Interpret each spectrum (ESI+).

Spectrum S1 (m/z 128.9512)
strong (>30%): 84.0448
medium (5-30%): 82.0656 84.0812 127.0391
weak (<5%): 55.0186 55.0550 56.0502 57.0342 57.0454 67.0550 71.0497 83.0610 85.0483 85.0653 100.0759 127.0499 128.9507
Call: Tentative composition C2H3Cl2O2+. A better scan would help confirm this. Much of the strong signal is not assigned to this ion. RT 373 s.

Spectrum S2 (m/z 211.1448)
strong (>30%): 55.0550 [C4H7+] 67.0550 [C5H7+] 69.0704 [C5H9+] 70.0658 [C4H8N+] 70.9585 72.9376 79.0548 [C6H7+] 81.0703 [C6H9+] 84.9602 86.0969 [C5H12N+] 88.0762 [C4H10NO+] 88.9529 95.0859 [C7H11+] 98.0605 [C5H8NO+] 113.9639 146.9736 169.9898 193.9296 211.1443 [C11H19N2O2+ (precursor)]
medium (5-30%): 56.9656 128.9510 129.9345
Call: Tentative composition C11H19N2O2+. RT 370 s.

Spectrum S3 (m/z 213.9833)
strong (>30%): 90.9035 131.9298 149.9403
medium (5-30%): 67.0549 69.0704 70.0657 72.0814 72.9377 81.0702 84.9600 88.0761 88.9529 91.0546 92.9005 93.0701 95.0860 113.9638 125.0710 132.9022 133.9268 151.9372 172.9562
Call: Reads as inorganic or metal-containing ion. RT 373 s.

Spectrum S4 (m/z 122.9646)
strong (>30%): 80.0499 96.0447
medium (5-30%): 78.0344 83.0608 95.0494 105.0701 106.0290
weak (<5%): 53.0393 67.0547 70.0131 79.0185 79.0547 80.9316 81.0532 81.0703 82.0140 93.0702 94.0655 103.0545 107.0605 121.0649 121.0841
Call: Not annotated. RT 366 s.

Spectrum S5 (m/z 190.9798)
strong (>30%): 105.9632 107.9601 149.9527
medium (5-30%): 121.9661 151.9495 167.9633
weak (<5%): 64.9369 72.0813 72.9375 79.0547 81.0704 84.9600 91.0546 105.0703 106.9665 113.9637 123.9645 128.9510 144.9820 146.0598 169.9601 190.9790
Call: Reads as inorganic or metal-containing ion. RT 372 s.

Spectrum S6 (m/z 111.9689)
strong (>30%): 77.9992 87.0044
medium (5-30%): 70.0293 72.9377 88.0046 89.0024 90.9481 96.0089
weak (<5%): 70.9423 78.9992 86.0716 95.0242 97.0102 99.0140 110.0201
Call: Not annotated. RT 368 s.

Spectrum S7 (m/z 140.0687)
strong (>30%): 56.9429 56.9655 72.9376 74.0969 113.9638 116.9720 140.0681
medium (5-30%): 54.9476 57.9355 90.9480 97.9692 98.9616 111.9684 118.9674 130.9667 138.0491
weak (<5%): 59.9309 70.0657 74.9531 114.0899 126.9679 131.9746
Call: Reads as inorganic or metal-containing ion. RT 365 s.

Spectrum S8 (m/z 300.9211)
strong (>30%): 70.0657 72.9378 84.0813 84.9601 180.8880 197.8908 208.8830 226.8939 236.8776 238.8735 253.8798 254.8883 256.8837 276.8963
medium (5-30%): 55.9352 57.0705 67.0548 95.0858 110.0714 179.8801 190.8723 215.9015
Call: Reads as inorganic or metal-containing ion. RT 369 s.

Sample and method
Organism: Mus musculus
Acquired on: Q Exactive Plus
Sample: health: acute Chagas disease (T. cruzi infected); time: 10 days of treatment; material: large intestine tissue; treatment: carnitine; intestine segment position: A
Project: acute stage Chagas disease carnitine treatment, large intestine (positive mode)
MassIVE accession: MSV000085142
